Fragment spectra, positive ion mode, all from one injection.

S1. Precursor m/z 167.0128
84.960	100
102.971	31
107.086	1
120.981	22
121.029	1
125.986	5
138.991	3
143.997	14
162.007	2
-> Reads as inorganic or metal-containing ion. Retention time: 1.6 min.

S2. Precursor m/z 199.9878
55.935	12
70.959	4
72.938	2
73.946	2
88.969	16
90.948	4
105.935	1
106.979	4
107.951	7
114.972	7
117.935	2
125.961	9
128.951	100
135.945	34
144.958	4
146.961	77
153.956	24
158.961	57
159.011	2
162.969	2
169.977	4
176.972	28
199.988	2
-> Reads as inorganic or metal-containing ion. Retention time: 1.6 min.

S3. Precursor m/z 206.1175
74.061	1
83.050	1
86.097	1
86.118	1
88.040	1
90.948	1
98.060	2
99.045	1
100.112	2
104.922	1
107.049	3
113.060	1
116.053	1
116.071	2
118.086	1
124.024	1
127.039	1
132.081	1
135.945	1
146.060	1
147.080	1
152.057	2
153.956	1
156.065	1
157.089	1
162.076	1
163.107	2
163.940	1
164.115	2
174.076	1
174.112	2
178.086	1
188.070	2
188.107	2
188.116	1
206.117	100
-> Precursor loses H2O to 188.107, C2H4 to 178.086. Ion formula probably C12H16NO2+. Retention time: 1.6 min.

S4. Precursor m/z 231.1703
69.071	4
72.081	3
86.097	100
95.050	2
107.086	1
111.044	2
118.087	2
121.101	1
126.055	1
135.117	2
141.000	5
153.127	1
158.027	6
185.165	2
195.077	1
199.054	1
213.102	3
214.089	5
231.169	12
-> Main product ions: 86.097 C5H12N+, 69.071 C5H9+. Tentatively H-Ile-Val-OH, CCC(C)C(N)C(=O)NC(C(=O)O)C(C)C or a related isomer (C11H22N2O3, [M+H]+). Retention time: 1.6 min.
Possible structures for C11H22N2O3 [M+H]+ (probability): H-Ile-Val-OH, CCC(C)C(N)C(=O)NC(C(=O)O)C(C)C, p=0.51 | Leucylvaline, CC(C)CC(N)C(=O)NC(C(=O)O)C(C)C, p=0.06 | none of these, p=0.43

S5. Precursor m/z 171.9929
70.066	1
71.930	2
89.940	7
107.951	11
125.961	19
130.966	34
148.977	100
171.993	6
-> Reads as inorganic or metal-containing ion. Retention time: 1.7 min.

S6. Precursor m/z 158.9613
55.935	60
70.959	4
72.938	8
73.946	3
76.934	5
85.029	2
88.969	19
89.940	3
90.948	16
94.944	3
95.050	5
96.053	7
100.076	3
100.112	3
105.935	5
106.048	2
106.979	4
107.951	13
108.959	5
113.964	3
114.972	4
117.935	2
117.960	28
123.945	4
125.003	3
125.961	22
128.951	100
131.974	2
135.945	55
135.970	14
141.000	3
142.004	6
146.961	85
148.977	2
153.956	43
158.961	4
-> Reads as inorganic or metal-containing ion. Retention time: 1.6 min.

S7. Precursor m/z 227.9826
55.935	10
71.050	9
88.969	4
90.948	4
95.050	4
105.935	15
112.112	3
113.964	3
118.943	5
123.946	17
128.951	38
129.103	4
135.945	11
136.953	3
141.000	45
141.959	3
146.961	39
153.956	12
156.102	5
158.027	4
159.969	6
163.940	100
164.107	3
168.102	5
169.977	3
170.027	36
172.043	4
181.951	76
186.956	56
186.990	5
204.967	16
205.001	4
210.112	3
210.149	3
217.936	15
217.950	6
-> Reads as inorganic or metal-containing ion. Retention time: 1.6 min.

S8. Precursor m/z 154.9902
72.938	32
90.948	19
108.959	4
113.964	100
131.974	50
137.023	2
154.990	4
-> Reads as inorganic or metal-containing ion. Retention time: 1.6 min.

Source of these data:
Source given for the study: Synechococcus and Environmental
MS platform: Q-Exactive HF
Preparation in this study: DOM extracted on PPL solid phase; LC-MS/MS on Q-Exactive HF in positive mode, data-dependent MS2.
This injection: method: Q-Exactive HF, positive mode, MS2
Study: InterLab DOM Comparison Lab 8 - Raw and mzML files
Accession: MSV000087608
